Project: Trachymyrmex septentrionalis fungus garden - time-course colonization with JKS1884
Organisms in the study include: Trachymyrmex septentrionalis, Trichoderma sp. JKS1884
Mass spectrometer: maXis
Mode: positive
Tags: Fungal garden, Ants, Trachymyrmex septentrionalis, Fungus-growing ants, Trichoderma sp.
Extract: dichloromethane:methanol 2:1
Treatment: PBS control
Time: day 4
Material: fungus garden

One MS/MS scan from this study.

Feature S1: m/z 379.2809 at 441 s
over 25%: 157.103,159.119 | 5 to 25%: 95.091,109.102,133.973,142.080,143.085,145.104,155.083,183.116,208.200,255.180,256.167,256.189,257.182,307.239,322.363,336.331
Probably MG 18:1, C21H40O4, as [M+Na]+. This ion alone may not settle the call.
Peak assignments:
m/z 157.103 C12H13+
m/z 109.102 C8H13+
